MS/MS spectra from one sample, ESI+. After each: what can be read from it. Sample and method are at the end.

{"Spectrum": 1, "PrecMz": 319.2832, "masses": [45.033, 57.069, 71.086, 85.115, 89.060, 99.116, 107.070, 113.134, 116.950, 117.089, 127.145, 133.086, 151.095, 152.100, 159.045, 169.193, 187.150, 188.104, 201.091, 219.864, 220.002, 261.993], "heights": [999, 270, 178, 82, 290, 71, 301, 158, 71, 84, 97, 201, 130, 97, 87, 84, 107, 82, 107, 79, 84, 110], "ion": ["C2H5O+", "C4H9+", "C5H11+", "", "", "C7H15+", "C4H11O3+", "", "", "", "", "", "", "", "", "", "", "", "", "", "", ""]}
Result: [M+H]+ of C18H38O4; a weak lead is Triethylene Glycol Monododecyl Ether, CCCCCCCCCCCCOCCOCCOCCO or something close to it. Likely class: Organooxygen compounds. (p = 0.57). Observed at 34.2 min.
Chance of each structure for C18H38O4 [M+H]+: Triethylene Glycol Monododecyl Ether, CCCCCCCCCCCCOCCOCCOCCO 0.19; something else 0.81

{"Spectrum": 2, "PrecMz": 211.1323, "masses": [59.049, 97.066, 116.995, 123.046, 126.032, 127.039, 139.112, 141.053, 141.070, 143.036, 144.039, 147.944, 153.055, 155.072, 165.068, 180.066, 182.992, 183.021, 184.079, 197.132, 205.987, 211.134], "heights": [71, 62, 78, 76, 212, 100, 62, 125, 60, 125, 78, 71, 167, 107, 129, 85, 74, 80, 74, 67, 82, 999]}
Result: Ion formula probably C12H19O3+. Observed at 34.4 min.

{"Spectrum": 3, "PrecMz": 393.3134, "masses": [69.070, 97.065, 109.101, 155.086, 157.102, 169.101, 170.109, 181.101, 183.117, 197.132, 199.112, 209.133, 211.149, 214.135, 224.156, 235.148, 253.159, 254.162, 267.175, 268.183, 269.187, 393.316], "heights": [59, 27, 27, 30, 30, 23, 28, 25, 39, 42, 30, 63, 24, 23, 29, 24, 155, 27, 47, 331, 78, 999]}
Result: Candidate ion formulas, none certain: C28H41O+, score 0.82. If C28H41O+: fragment formulas: 267.175 C19H23O+, 253.159 C18H21O+, 235.148 C18H19+, 211.149 C16H19+, 209.133 C16H17+, 199.112 C14H15O+, 197.132 C15H17+, 183.117 C14H15+, 181.101 C14H13+, 169.101 C13H13+, 157.102 C12H13+, 155.086 C12H11+, 109.101 C8H13+, 97.065 C6H9O+, 69.070 C5H9+. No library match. Observed at 34.5 min.

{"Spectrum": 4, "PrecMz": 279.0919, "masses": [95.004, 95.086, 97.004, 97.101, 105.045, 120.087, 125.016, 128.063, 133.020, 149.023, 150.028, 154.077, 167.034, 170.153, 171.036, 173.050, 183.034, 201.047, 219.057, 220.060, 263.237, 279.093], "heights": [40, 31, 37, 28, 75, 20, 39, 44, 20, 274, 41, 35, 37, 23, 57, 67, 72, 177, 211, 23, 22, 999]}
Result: Ion formula probably C18H16OP+. Observed at 34.5 min.

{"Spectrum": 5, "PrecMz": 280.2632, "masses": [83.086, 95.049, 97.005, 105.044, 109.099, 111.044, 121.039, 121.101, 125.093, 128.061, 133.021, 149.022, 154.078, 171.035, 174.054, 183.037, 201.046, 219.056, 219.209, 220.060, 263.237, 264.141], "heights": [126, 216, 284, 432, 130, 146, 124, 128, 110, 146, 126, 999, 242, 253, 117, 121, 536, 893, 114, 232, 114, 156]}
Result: Losses from the precursor: NH3 to 263.237. Small ions: 121.101 C9H13+, 95.049 C6H7O+, 83.086 C6H11+. No confident formula. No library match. Observed at 34.6 min.

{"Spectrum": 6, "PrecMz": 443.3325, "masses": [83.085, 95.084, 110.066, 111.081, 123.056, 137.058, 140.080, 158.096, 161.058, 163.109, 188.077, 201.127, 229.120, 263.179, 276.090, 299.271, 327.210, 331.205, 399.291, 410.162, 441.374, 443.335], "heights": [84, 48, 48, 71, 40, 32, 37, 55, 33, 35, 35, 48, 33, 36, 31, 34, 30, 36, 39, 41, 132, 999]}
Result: Small ions: 158.096 C11H12N+, 83.085 C6H11+. No confident formula. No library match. Observed at 34.6 min.

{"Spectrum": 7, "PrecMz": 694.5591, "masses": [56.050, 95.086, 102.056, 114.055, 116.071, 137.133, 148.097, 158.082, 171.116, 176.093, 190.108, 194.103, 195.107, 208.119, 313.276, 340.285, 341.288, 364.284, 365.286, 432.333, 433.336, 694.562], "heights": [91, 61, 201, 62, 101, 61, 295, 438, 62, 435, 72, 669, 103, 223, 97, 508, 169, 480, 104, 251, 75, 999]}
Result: Small ions: 148.097 C6H14NO3+, 137.133 C10H17+, 116.071 C5H10NO2+, 114.055 C5H8NO2+, 95.086 C7H11+, 56.050 C3H6N+. No confident formula. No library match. Observed at 34.6 min.

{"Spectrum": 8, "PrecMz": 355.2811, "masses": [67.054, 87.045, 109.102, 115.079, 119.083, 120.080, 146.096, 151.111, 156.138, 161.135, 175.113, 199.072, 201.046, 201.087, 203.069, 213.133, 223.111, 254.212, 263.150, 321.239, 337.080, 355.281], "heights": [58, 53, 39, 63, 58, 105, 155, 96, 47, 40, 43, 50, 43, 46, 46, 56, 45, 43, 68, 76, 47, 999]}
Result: Small ions: 146.096 C10H12N+, 67.054 C5H7+. No confident formula. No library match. Observed at 34.8 min.

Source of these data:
Sample origin: Stereospermum acuminatissimum
Study design: Dereplication of iridoid-type compounds in an extract of Stereospermum acuminatissimum using GNPS molecular networking.
Project: extraction of irridoids from stereospermum genus.
